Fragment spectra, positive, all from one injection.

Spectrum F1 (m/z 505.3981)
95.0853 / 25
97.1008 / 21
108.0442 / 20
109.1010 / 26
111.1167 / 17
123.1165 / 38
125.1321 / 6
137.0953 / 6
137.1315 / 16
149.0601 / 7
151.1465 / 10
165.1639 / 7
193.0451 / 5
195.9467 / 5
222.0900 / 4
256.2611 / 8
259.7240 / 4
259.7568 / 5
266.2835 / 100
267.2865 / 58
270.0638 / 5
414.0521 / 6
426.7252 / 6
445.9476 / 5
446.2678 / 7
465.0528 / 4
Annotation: Low-mass fragments fit 165.1639 C12H21+, 137.1315 C10H17+, 125.1321 C9H17+, 123.1165 C9H15+, 111.1167 C8H15+, 109.1010 C8H13+, 97.1008 C7H13+, 95.0853 C7H11+. RT 56.8 min.

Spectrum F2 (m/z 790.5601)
95.0856 / 1
120.9658 / 25
124.9993 / 2
145.9972 / 3
164.0077 / 43
184.0728 / 100 C5H15NO4P+
185.0765 / 31
186.0773 / 27
187.0804 / 6
203.1781 / 1
341.3038 / 10 C21H41O3+
443.2515 / 3
461.2622 / 2
463.2202 / 5
605.5500 / 2
627.5329 / 22 C41H71O4+
649.5148 / 93 C36H74O7P+
667.5236 / 3
747.4910 / 12
Annotation: Best ion formula, uncertain: C42H81NO10P+. The call may need more than this one scan. (p = 0.51). RT 57.0 min.

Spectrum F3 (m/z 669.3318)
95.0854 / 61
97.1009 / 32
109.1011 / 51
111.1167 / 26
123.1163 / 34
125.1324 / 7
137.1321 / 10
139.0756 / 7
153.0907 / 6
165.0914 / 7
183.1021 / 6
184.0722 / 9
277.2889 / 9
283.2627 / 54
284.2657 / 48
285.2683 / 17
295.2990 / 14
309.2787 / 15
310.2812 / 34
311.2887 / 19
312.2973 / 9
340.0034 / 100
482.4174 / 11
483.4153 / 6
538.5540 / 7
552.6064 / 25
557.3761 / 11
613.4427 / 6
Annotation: Low-mass fragments fit 165.0914 C10H13O2+, 139.0756 C8H11O2+, 137.1321 C10H17+, 125.1324 C9H17+, 123.1163 C9H15+, 111.1167 C8H15+, 109.1011 C8H13+, 97.1009 C7H13+, 95.0854 C7H11+. RT 57.1 min.

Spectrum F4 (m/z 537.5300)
253.2630 / 1
254.2472 / 6 C16H32NO+
271.2739 / 2
281.2947 / 21 C18H37N2+
282.2786 / 100 C18H36NO+
299.3049 / 30 C18H39N2O+
309.3258 / 1
310.3098 / 6 C20H40NO+
327.3360 / 1
Annotation: Ion C34H69N2O2+, likely [M+H]+ of C34H68N2O2; structure open. (p = 0.99). RT 57.1 min.
Structure candidates for C34H68N2O2 [M+H]+, most likely first: N-[2-(hexadecanoylamino)ethyl]hexadecanamide, CCCCCCCCCCCCCCCC(=O)NCCNC(=O)CCCCCCCCCCCCCCC, p=30%; CCCCCCCCCCCCCCCCCC(=O)NCCNC(=O)CCCCCCCCCCCCC (in silico), p=4%; not listed, p=66%

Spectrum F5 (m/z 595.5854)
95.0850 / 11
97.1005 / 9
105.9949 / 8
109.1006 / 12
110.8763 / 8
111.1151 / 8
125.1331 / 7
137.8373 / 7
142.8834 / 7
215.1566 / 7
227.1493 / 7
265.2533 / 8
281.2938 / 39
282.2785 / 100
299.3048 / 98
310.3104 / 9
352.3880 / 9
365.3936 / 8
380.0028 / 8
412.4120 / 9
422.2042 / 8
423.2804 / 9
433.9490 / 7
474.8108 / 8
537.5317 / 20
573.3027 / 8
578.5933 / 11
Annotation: Low-mass fragments fit 109.1006 C8H13+, 97.1005 C7H13+, 95.0850 C7H11+. RT 57.1 min.

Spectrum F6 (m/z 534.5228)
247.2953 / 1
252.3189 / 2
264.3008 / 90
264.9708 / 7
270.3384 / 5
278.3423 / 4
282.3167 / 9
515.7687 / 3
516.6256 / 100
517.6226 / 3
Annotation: The ion is C35H68NO2+. A better scan would help confirm this. Much of the strong signal is not assigned to this ion. RT 57.2 min.

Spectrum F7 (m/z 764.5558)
91.0540 / 10 C7H7+
93.0697 / 12 C7H9+
95.0853 / 13 C7H11+
105.0697 / 8 C8H9+
107.0853 / 10 C8H11+
109.1009 / 7 C8H13+
117.0696 / 5 C9H9+
119.0852 / 11 C9H11+
121.1009 / 10 C9H13+
131.0851 / 7 C10H11+
133.1008 / 8 C10H13+
135.1166 / 6 C10H15+
145.1008 / 5 C11H13+
147.1163 / 6 C11H15+
159.1164 / 4
161.1321 / 3
184.0728 / 31 C5H15NO4P+
185.0764 / 6
186.0773 / 6
280.2991 / 18 C19H38N+
281.3021 / 13
361.2728 / 3
362.2762 / 4
378.2756 / 22 C19H41NO4P+
379.2789 / 17
387.2882 / 78 C25H39O3+
388.2915 / 100
500.3946 / 5
Annotation: The ion is C44H79NO7P+. (p = 1.00). RT 57.2 min.

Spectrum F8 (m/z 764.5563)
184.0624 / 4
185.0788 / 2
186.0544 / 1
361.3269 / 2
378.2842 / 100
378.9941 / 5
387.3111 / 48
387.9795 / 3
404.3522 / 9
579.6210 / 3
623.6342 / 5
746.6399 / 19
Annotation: The ion is C44H79NO7P+. A better scan would help confirm this. RT 57.3 min.

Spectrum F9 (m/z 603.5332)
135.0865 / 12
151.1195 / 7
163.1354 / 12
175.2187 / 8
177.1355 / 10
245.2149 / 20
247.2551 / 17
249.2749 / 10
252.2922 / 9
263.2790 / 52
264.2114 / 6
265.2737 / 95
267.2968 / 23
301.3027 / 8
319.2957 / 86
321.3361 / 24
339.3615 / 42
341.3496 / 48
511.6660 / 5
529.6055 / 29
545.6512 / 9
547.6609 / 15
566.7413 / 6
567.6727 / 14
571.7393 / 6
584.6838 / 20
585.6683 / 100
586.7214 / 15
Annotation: Best ion formula, uncertain: C39H71O4+. Much of the strong signal is not assigned to this ion. RT 57.4 min.

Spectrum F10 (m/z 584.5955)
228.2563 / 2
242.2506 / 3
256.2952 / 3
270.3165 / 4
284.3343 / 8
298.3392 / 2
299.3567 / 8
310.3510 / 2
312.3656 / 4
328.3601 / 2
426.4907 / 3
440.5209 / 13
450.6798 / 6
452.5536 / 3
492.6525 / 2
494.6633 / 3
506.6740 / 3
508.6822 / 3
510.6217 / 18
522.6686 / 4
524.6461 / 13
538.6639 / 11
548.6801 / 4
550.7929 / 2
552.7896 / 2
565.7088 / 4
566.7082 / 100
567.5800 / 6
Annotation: Reads as inorganic or metal-containing ion. (p = 0.65). RT 57.4 min.

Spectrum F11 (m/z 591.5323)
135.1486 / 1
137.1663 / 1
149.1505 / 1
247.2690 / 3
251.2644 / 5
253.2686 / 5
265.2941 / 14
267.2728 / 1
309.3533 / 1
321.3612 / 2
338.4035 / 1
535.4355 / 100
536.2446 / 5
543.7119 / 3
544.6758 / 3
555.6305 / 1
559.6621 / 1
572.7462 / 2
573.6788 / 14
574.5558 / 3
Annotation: The ion is C38H71O4+. A better scan would help confirm this. Much of the strong signal is not assigned to this ion. RT 57.5 min.

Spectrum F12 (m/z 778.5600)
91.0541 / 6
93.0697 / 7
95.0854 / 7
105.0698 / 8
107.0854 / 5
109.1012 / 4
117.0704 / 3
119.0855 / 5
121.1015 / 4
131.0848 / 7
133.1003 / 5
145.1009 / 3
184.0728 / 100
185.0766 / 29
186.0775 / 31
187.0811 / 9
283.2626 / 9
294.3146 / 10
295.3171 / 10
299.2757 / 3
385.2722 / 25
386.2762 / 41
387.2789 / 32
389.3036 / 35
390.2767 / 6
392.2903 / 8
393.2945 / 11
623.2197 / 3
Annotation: Low-mass fragments fit 131.0848 C10H11+, 119.0855 C9H11+, 105.0698 C8H9+, 95.0854 C7H11+, 93.0697 C7H9+, 91.0541 C7H7+. RT 57.5 min.

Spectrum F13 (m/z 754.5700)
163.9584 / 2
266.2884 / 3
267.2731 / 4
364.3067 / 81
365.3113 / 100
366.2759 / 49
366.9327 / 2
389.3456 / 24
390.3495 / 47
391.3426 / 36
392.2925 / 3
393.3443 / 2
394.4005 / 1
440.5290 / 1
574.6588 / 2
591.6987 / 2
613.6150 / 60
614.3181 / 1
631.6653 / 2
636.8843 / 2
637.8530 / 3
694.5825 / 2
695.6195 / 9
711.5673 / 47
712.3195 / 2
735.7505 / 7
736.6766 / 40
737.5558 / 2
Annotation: Best ion formula, uncertain: C43H81NO7P+. RT 57.5 min.

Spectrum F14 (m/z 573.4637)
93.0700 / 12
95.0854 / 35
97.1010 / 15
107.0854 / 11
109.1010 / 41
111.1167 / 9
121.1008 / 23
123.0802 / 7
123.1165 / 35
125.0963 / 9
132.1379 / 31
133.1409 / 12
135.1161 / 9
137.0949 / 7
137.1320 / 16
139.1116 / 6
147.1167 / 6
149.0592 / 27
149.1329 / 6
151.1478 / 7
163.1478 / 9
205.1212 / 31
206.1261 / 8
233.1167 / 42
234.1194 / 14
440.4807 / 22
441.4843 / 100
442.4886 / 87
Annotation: Low-mass fragments fit 163.1478 C12H19+, 151.1478 C11H19+, 149.1329 C11H17+, 147.1167 C11H15+, 139.1116 C9H15O+, 137.1320 C10H17+, 135.1161 C10H15+, 132.1379 C7H18NO+, 125.0963 C8H13O+, 123.1165 C9H15+, 121.1008 C9H13+, 111.1167 C8H15+, 109.1010 C8H13+, 107.0854 C8H11+, 97.1010 C7H13+, 95.0854 C7H11+, 93.0700 C7H9+. RT 57.5 min.

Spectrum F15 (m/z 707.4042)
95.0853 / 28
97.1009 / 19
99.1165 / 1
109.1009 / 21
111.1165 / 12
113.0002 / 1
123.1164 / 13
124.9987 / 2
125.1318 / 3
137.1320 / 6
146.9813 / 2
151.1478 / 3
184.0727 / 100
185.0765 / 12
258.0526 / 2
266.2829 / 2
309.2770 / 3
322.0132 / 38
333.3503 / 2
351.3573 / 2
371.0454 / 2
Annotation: Low-mass fragments fit 137.1320 C10H17+, 123.1164 C9H15+, 111.1165 C8H15+, 109.1009 C8H13+, 97.1009 C7H13+, 95.0853 C7H11+. RT 58.0 min.

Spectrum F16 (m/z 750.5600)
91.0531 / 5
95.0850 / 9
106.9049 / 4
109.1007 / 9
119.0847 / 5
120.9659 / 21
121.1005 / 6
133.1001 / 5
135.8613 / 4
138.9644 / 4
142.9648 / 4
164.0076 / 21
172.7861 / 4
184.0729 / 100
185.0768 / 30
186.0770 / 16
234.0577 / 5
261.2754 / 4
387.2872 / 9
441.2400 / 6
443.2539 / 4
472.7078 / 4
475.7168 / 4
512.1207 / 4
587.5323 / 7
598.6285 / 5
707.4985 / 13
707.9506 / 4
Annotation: Low-mass fragments fit 133.1001 C10H13+, 121.1005 C9H13+, 109.1007 C8H13+, 95.0850 C7H11+. RT 58.1 min.

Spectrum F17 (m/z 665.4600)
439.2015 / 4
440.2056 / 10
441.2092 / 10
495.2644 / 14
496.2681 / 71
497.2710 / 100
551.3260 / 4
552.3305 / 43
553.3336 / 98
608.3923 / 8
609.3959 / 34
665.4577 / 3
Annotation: Best ion formula, uncertain: C42H64O4P+. The selected precursor is its M+2 isotope peak. RT 58.2 min.

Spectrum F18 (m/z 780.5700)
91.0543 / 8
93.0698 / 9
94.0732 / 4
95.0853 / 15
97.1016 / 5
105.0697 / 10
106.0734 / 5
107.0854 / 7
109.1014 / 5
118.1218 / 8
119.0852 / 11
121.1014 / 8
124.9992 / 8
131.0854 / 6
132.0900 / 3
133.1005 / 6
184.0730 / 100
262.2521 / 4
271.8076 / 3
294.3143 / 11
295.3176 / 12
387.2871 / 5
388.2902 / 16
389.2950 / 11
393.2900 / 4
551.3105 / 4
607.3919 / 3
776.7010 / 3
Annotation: Low-mass fragments fit 133.1005 C10H13+, 131.0854 C10H11+, 121.1014 C9H13+, 119.0852 C9H11+, 118.1218 C6H16NO+, 109.1014 C8H13+, 107.0854 C8H11+, 105.0697 C8H9+, 95.0853 C7H11+, 93.0698 C7H9+, 91.0543 C7H7+. RT 58.2 min.

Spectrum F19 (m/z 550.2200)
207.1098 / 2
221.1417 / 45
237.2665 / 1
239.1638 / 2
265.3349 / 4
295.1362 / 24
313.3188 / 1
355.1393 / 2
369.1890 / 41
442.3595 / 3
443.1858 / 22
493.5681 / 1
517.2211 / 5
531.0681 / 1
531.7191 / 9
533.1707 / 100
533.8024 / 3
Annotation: Reads as siloxane background ion. A better scan would help confirm this. (p = 0.93). RT 58.3 min.

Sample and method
Sample origin: Homo sapiens
Acquired on: LTQ Orbitrap Velos
This injection: treatment: mock infection (control); material: primary lung fibroblasts; time: 0 h; method: lipidomics LC-MS/MS, HSST3 column, positive mode
Study: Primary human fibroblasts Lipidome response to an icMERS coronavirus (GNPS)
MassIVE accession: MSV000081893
